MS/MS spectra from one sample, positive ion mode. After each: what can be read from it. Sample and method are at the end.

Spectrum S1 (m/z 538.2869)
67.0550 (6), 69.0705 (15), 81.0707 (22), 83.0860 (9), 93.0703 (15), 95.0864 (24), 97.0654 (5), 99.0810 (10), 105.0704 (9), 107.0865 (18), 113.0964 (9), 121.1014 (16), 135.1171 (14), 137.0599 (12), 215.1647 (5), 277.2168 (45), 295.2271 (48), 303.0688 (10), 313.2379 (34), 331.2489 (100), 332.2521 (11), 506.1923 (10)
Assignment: Ion formula probably C24H44NO12+. This ion alone may not settle the call. Confidence 0.77. RT = 810 s.
Fragment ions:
- 331.2489 C18H35O5+
- 313.2379 C18H33O4+
- 277.2168 C18H29O2+
- 215.1647 C12H23O3+
- 137.0599 C8H9O2+
- 135.1171 C10H15+
- 121.1014 C9H13+
- 113.0964 C7H13O+
- 107.0865 C8H11+
- 105.0704 C8H9+
- 99.0810 C6H11O+
- 97.0654 C6H9O+
- 95.0864 C7H11+
- 93.0703 C7H9+
- 83.0860 C6H11+
- 81.0707 C6H9+
- 69.0705 C5H9+
- 67.0550 C5H7+

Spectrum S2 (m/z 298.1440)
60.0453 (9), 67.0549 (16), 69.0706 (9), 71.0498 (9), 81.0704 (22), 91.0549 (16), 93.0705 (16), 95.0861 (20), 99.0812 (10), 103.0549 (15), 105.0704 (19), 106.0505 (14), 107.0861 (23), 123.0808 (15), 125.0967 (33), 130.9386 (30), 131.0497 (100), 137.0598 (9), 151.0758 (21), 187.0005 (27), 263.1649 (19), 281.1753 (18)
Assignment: Ion formula probably C18H20NO3+. Confidence 0.64. RT = 738 s.
Fragment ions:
- 151.0758 C9H11O2+ loss of C9H9NO
- 137.0598 C8H9O2+ loss of C10H11NO
- 131.0497 C9H7O+ loss of C9H13NO2
- 125.0967 C8H13O+ loss of C10H7NO2
- 123.0808 C8H11O+ loss of C10H9NO2
- 107.0861 C8H11+ loss of C10H9NO3
- 106.0505 C3H8NO3+ loss of C15H12
- 105.0704 C8H9+ loss of C10H11NO3
- 103.0549 C8H7+ loss of C10H13NO3
- 99.0812 C6H11O+ loss of C12H9NO2
- 95.0861 C7H11+
- 93.0705 C7H9+
- 91.0549 C7H7+
- 81.0704 C6H9+
- 71.0498 C4H7O+
- 69.0706 C5H9+
- 67.0549 C5H7+
- 60.0453 C2H6NO+

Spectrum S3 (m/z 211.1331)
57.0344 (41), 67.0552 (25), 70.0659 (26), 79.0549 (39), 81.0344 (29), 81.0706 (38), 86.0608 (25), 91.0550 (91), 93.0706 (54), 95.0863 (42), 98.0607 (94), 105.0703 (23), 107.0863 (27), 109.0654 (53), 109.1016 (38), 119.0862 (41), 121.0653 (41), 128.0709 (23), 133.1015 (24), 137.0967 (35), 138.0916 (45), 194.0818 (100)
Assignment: By mass alone: 138.0916 C8H12NO+, 137.0967 C9H13O+, 133.1015 C10H13+, 121.0653 C8H9O+, 119.0862 C9H11+, 109.1016 C8H13+, 109.0654 C7H9O+, 107.0863 C8H11+, 105.0703 C8H9+, 95.0863 C7H11+, 93.0706 C7H9+, 91.0550 C7H7+, 81.0706 C6H9+, 79.0549 C6H7+. RT = 844 s

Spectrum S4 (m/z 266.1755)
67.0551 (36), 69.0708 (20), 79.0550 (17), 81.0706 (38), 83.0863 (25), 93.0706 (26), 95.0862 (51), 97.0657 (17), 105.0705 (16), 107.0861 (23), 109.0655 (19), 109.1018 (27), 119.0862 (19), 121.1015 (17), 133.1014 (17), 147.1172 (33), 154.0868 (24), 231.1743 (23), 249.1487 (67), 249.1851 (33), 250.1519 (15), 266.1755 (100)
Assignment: Composition C15H24NO3+; not identified further. Confidence 1.00. RT = 789 s.
Fragment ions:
- 266.1755 precursor
- 154.0868 C8H12NO2+ loss of C7H12O
- 147.1172 C11H15+ loss of C4H9NO3
- 133.1014 C10H13+ loss of C5H11NO3
- 121.1015 C9H13+ loss of C6H11NO3
- 119.0862 C9H11+ loss of C6H13NO3
- 109.1018 C8H13+ loss of C7H11NO3
- 109.0655 C7H9O+ loss of C8H15NO2
- 107.0861 C8H11+ loss of C7H13NO3
- 105.0705 C8H9+ loss of C7H15NO3
- 97.0657 C6H9O+ loss of C9H15NO2
- 95.0862 C7H11+ loss of C8H13NO3
- 93.0706 C7H9+ loss of C8H15NO3
- 83.0863 C6H11+ loss of C9H13NO3
- 81.0706 C6H9+ loss of C9H15NO3
- 79.0550 C6H7+ loss of C9H17NO3
- 69.0708 C5H9+ loss of C10H15NO3
- 67.0551 C5H7+ loss of C10H17NO3

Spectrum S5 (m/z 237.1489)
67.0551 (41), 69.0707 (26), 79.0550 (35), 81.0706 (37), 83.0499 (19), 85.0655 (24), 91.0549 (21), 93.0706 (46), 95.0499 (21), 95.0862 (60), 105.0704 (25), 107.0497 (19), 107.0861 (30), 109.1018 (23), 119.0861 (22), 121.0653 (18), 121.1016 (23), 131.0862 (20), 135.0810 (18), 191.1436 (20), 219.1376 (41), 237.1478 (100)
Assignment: Losses from the precursor: CH2O2 to 191.1436. By mass alone: 135.0810 C9H11O+, 131.0862 C10H11+, 121.1016 C9H13+, 121.0653 C8H9O+, 119.0861 C9H11+, 109.1018 C8H13+, 107.0861 C8H11+, 107.0497 C7H7O+, 105.0704 C8H9+, 95.0862 C7H11+, 95.0499 C6H7O+, 93.0706 C7H9+, 91.0549 C7H7+, 85.0655 C5H9O+, 83.0499 C5H7O+, 81.0706 C6H9+, 79.0550 C6H7+. RT = 765 s

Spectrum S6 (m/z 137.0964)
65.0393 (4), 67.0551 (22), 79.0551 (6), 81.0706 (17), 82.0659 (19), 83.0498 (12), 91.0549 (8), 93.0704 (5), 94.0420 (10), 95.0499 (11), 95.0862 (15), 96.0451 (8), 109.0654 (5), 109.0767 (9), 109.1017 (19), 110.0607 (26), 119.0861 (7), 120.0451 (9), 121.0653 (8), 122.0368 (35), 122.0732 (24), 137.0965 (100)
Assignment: C9H13O+; most likely C9H12O as [M+H]+. No structure assigned. Confidence 0.90. RT = 805 s.
Structure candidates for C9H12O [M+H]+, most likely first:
- Mesitol, Cc1cc(C)c(O)c(C)c1 (22%)
- 2,4,4-trimethylcyclohexa-2,5-dien-1-one, CC1=CC(C)(C)C=CC1=O (20%)
- 2,3,6-Trimethylphenol, Cc1ccc(C)c(O)c1C (6%)
- 3,4,5-trimethylphenol, Cc1cc(O)cc(C)c1C (5%)
- 2,3,5-trimethylphenol, Cc1cc(C)c(C)c(O)c1 (4%)
- other (43%)
Fragment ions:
- 137.0965 precursor
- 122.0732 C8H10O+•
- 121.0653 C8H9O+ loss of CH4
- 119.0861 C9H11+ loss of H2O
- 109.1017 C8H13+ loss of CO
- 109.0654 C7H9O+ loss of C2H4
- 95.0862 C7H11+ loss of C2H2O
- 95.0499 C6H7O+ loss of C3H6
- 94.0420 C6H6O+•
- 93.0704 C7H9+ loss of C2H4O
- 91.0549 C7H7+ loss of C2H6O
- 83.0498 C5H7O+ loss of C4H6
- 81.0706 C6H9+ loss of C3H4O
- 79.0551 C6H7+ loss of C3H6O
- 67.0551 C5H7+ loss of C4H6O
- 65.0393 C5H5+ loss of C4H8O

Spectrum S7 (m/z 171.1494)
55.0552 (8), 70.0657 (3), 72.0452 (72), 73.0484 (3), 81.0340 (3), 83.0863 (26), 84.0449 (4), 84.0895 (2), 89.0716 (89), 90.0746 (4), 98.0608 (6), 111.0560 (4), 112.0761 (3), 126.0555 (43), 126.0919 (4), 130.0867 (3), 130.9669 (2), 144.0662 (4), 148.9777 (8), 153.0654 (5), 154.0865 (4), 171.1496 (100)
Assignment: Tentatively 3-Cyclohexyl-1,1-dimethylurea, CN(C)C(=O)NC1CCCCC1 or a related isomer (C9H18N2O, [M+H]+). Confidence 0.51. RT = 827 s.
Structure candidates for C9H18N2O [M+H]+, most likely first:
- 3-Cyclohexyl-1,1-dimethylurea, CN(C)C(=O)NC1CCCCC1 (25%)
- other (75%)
Fragment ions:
- 171.1496 precursor
- 126.0919 C7H12NO+ loss of C2H7N
- 98.0608 C5H8NO+ loss of C4H11N
- 89.0716 C3H9N2O+ loss of C6H10
- 83.0863 C6H11+ loss of C3H8N2O
- 72.0452 C3H6NO+ loss of C6H13N
- 55.0552 C4H7+ loss of C5H12N2O

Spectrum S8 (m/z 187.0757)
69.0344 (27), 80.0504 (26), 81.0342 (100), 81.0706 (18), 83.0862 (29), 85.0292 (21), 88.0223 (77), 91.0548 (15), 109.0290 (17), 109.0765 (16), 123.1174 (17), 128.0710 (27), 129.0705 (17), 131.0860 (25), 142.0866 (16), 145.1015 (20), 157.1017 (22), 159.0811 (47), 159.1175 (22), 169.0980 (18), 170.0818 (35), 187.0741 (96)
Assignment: Losses from the precursor: CO to 159.0811, C6H6 to 109.0290. By mass alone: 131.0860 C10H11+, 129.0705 C10H9+, 109.0765 C6H9N2+, 109.0290 C6H5O2+, 91.0548 C7H7+, 85.0292 C4H5O2+, 81.0706 C6H9+, 81.0342 C5H5O+. RT = 785 s

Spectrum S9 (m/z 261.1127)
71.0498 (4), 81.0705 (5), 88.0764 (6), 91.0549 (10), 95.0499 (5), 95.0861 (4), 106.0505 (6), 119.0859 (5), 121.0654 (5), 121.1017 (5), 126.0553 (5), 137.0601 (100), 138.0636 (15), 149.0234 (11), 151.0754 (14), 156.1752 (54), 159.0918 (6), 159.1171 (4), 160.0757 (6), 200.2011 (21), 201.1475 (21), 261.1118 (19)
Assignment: C15H17O4+; most likely C15H16O4 as [M+H]+. No structure assigned. Confidence 0.81. RT = 758 s.
Fragment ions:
- 261.1118 precursor
- 159.1171 C12H15+ loss of C3H2O4
- 151.0754 C9H11O2+ loss of C6H6O2
- 149.0234 C8H5O3+ loss of C7H12O
- 137.0601 C8H9O2+ loss of C7H8O2
- 121.1017 C9H13+ loss of C6H4O4
- 121.0654 C8H9O+ loss of C7H8O3
- 119.0859 C9H11+ loss of C6H6O4
- 95.0861 C7H11+ loss of C8H6O4
- 95.0499 C6H7O+ loss of C9H10O3
- 91.0549 C7H7+ loss of C8H10O4
- 81.0705 C6H9+ loss of C9H8O4
- 71.0498 C4H7O+ loss of C11H10O3

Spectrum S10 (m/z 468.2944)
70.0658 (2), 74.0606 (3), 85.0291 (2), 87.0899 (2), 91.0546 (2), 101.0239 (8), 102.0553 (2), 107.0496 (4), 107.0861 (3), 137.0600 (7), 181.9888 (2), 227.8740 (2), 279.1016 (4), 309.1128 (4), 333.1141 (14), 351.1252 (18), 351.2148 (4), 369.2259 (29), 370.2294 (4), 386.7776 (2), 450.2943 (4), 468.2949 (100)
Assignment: By mass alone: 107.0861 C8H11+, 107.0496 C7H7O+, 102.0553 C4H8NO2+, 101.0239 C4H5O3+, 91.0546 C7H7+, 85.0291 C4H5O2+, 74.0606 C3H8NO+, 70.0658 C4H8N+. RT = 856 s

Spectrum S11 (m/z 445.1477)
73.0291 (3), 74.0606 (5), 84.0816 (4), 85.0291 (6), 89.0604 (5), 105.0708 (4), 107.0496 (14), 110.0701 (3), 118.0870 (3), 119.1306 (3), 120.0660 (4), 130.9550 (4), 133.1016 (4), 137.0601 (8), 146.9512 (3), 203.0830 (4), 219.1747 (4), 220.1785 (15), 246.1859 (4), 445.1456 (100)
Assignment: By mass alone: 133.1016 C10H13+, 120.0660 C4H10NO3+, 118.0870 C5H12NO2+, 107.0496 C7H7O+, 105.0708 C8H9+, 89.0604 C4H9O2+, 85.0291 C4H5O2+, 84.0816 C5H10N+, 74.0606 C3H8NO+, 73.0291 C3H5O2+. RT = 752 s

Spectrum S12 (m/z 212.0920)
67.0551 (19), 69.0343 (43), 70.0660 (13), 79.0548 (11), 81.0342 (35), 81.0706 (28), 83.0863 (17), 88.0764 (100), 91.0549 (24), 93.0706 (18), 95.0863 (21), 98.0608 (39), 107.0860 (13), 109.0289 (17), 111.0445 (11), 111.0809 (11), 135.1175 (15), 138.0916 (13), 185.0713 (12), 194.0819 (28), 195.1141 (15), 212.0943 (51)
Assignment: Losses from the precursor: H2O to 194.0819, C2H2O3 to 138.0916. By mass alone: 138.0916 C8H12NO+, 111.0809 C7H11O+, 111.0445 C6H7O2+, 109.0289 C6H5O2+, 107.0860 C8H11+, 98.0608 C5H8NO+, 95.0863 C7H11+, 93.0706 C7H9+, 91.0549 C7H7+, 88.0764 C4H10NO+, 83.0863 C6H11+, 81.0706 C6H9+, 81.0342 C5H5O+, 79.0548 C6H7+. RT = 777 s

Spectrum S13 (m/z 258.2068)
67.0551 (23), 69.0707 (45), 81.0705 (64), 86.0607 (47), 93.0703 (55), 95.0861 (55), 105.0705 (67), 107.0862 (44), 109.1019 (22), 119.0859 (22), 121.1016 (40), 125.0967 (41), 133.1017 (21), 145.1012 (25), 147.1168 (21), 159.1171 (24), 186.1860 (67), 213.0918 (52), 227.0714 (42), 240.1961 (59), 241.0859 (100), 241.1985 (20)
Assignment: Composition C14H28NO3+; not identified further. Confidence 0.99. RT = 812 s.
Fragment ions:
- 240.1961 C14H26NO2+ loss of H2O
- 186.1860 C11H24NO+ loss of C3H4O2
- 159.1171 C12H15+ loss of C2H13NO3
- 147.1168 C11H15+ loss of C3H13NO3
- 145.1012 C11H13+ loss of C3H15NO3
- 133.1017 C10H13+ loss of C4H15NO3
- 125.0967 C8H13O+ loss of C6H15NO2
- 121.1016 C9H13+ loss of C5H15NO3
- 119.0859 C9H11+ loss of C5H17NO3
- 109.1019 C8H13+ loss of C6H15NO3
- 107.0862 C8H11+ loss of C6H17NO3
- 105.0705 C8H9+ loss of C6H19NO3
- 95.0861 C7H11+ loss of C7H17NO3
- 93.0703 C7H9+ loss of C7H19NO3
- 81.0705 C6H9+ loss of C8H19NO3
- 69.0707 C5H9+ loss of C9H19NO3
- 67.0551 C5H7+ loss of C9H21NO3

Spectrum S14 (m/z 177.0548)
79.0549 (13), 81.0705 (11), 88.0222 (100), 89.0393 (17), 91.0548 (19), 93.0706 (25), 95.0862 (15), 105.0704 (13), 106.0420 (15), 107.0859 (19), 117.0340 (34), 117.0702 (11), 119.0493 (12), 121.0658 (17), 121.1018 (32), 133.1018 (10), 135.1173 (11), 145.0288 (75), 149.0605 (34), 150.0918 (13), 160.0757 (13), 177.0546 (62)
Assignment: C10H9O3+; most likely C10H8O3 as [M+H]+. No structure assigned. Confidence 0.90. RT = 825 s.
Fragment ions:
- 177.0546 precursor
- 149.0605 C9H9O2+ loss of CO
- 145.0288 C9H5O2+ loss of CH4O
- 121.0658 C8H9O+ loss of C2O2
- 119.0493 C8H7O+ loss of C2H2O2
- 117.0340 C8H5O+ loss of C2H4O2
- 106.0420 C7H6O+•
- 105.0704 C8H9+ loss of C2O3
- 93.0706 C7H9+ loss of C3O3
- 91.0548 C7H7+ loss of C3H2O3
- 89.0393 C7H5+ loss of C3H4O3
- 79.0549 C6H7+ loss of C4H2O3

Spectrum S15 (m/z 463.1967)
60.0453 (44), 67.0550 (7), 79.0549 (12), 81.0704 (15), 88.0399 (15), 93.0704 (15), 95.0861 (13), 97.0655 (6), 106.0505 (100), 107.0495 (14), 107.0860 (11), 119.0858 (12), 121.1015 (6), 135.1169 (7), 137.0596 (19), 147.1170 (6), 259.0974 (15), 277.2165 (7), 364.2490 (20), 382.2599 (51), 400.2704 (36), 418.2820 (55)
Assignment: By mass alone: 121.1015 C9H13+, 119.0858 C9H11+, 107.0860 C8H11+, 107.0495 C7H7O+, 106.0505 C3H8NO3+, 97.0655 C6H9O+, 95.0861 C7H11+, 93.0704 C7H9+, 88.0399 C3H6NO2+, 81.0704 C6H9+, 79.0549 C6H7+, 67.0550 C5H7+. RT = 768 s

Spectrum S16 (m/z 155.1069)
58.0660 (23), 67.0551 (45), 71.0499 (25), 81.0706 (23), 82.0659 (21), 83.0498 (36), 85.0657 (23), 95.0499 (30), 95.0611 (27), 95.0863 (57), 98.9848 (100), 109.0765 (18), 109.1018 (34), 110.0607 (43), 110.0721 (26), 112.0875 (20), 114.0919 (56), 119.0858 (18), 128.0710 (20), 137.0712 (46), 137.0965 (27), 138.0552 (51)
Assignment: C9H15O2+; most likely C9H14O2 as [M+H]+. No structure assigned. RT = 762 s

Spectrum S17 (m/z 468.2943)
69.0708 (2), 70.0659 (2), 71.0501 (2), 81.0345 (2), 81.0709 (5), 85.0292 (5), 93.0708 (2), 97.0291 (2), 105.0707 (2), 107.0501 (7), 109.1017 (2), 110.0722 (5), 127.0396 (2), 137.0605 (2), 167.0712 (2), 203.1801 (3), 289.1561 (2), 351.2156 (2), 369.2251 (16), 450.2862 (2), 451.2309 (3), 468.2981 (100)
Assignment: By mass alone: 167.0712 C9H11O3+, 137.0605 C8H9O2+, 127.0396 C6H7O3+, 110.0722 C5H8N3+, 109.1017 C8H13+, 107.0501 C7H7O+, 105.0707 C8H9+, 97.0291 C5H5O2+, 93.0708 C7H9+, 85.0292 C4H5O2+, 70.0659 C4H8N+. RT = 803 s

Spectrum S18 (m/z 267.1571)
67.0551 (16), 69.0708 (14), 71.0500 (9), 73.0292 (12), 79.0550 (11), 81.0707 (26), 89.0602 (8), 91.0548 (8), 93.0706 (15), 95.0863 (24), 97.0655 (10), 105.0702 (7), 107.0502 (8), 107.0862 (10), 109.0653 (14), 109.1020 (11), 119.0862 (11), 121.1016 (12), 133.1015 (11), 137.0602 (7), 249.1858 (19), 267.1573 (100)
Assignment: Ion formula probably C13H24NaO4+. This spectrum alone may not be enough to confirm it. Confidence 0.72. RT = 814 s.
Structure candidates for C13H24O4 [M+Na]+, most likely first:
- Brassylic acid, O=C(O)CCCCCCCCCCCC(=O)O (14%)
- 12-methoxy-12-oxododecanoic acid, COC(=O)CCCCCCCCCCC(=O)O (3%)
- other (83%)
Fragment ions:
- 267.1573 precursor
- 137.0602 C8H9O2+ loss of C5H15NaO2
- 133.1015 C10H13+ loss of C3H11NaO4
- 121.1016 C9H13+ loss of C4H11NaO4
- 119.0862 C9H11+ loss of C4H13NaO4
- 109.1020 C8H13+ loss of C5H11NaO4
- 109.0653 C7H9O+ loss of C6H15NaO3
- 107.0862 C8H11+ loss of C5H13NaO4
- 107.0502 C7H7O+ loss of C6H17NaO3
- 105.0702 C8H9+ loss of C5H15NaO4
- 97.0655 C6H9O+ loss of C7H15NaO3
- 95.0863 C7H11+ loss of C6H13NaO4
- 93.0706 C7H9+ loss of C6H15NaO4
- 91.0548 C7H7+ loss of C6H17NaO4
- 89.0602 C4H9O2+ loss of C9H15NaO2
- 81.0707 C6H9+ loss of C7H15NaO4
- 79.0550 C6H7+ loss of C7H17NaO4
- 73.0292 C3H5O2+ loss of C10H19NaO2
- 71.0500 C4H7O+ loss of C9H17NaO3
- 69.0708 C5H9+ loss of C8H15NaO4
- 67.0551 C5H7+

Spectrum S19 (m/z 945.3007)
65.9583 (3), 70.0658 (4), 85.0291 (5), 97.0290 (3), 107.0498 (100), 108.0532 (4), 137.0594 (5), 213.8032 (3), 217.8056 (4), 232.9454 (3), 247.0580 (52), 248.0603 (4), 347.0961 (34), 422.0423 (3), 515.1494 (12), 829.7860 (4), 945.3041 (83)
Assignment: By mass alone: 107.0498 C7H7O+, 85.0291 C4H5O2+. RT = 745 s

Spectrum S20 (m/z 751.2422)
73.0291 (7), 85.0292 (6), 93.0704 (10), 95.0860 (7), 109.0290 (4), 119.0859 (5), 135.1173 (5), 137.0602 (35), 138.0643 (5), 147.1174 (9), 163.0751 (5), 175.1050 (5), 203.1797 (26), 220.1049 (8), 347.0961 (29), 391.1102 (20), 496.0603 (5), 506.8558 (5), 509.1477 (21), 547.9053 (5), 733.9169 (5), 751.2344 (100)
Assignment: By mass alone: 147.1174 C11H15+, 135.1173 C10H15+, 119.0859 C9H11+, 109.0290 C6H5O2+, 95.0860 C7H11+, 93.0704 C7H9+, 85.0292 C4H5O2+, 73.0291 C3H5O2+. RT = 800 s

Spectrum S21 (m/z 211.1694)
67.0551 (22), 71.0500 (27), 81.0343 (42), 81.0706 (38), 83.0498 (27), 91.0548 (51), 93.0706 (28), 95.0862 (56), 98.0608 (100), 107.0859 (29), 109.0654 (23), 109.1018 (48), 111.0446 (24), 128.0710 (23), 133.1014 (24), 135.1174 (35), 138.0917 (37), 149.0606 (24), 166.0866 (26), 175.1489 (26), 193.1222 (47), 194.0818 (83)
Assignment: C13H23O2+; most likely C13H22O2 as [M+H]+. No structure assigned. Confidence 0.93. RT = 759 s.
Fragment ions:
- 175.1489 C13H19+ loss of 2 H2O
- 135.1174 C10H15+ loss of C3H8O2
- 133.1014 C10H13+ loss of C3H10O2
- 111.0446 C6H7O2+ loss of C7H16
- 109.1018 C8H13+ loss of C5H10O2
- 109.0654 C7H9O+ loss of C6H14O
- 107.0859 C8H11+ loss of C5H12O2
- 95.0862 C7H11+ loss of C6H12O2
- 93.0706 C7H9+ loss of C6H14O2
- 91.0548 C7H7+ loss of C6H16O2
- 83.0498 C5H7O+ loss of C8H16O
- 81.0706 C6H9+ loss of C7H14O2
- 81.0343 C5H5O+ loss of C8H18O
- 71.0500 C4H7O+ loss of C9H16O
- 67.0551 C5H7+ loss of C8H16O2

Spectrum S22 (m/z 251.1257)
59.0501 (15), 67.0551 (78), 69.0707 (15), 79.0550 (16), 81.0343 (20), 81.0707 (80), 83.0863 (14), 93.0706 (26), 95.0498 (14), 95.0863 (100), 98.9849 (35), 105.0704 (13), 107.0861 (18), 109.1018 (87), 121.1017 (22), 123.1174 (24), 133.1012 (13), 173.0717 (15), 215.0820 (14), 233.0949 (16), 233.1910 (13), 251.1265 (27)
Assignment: C12H20NaO4+; most likely C12H20O4 as [M+Na]+. No structure assigned. Confidence 0.86. RT = 806 s.
Fragment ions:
- 251.1265 precursor
- 133.1012 C10H13+ loss of C2H7NaO4
- 123.1174 C9H15+ loss of C3H5NaO4
- 121.1017 C9H13+ loss of C3H7NaO4
- 109.1018 C8H13+ loss of C4H7NaO4
- 107.0861 C8H11+ loss of C4H9NaO4
- 105.0704 C8H9+ loss of C4H11NaO4
- 95.0863 C7H11+ loss of C5H9NaO4
- 95.0498 C6H7O+ loss of C6H13NaO3
- 93.0706 C7H9+ loss of C5H11NaO4
- 83.0863 C6H11+ loss of C6H9NaO4
- 81.0707 C6H9+ loss of C6H11NaO4
- 81.0343 C5H5O+ loss of C7H15NaO3
- 79.0550 C6H7+ loss of C6H13NaO4
- 69.0707 C5H9+ loss of C7H11NaO4
- 67.0551 C5H7+ loss of C7H13NaO4
- 59.0501 C3H7O+ loss of C9H13NaO3

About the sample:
Species: Cyrtopodium glutiniferum
Mass spectrometer: Q Exactive Plus
Preparation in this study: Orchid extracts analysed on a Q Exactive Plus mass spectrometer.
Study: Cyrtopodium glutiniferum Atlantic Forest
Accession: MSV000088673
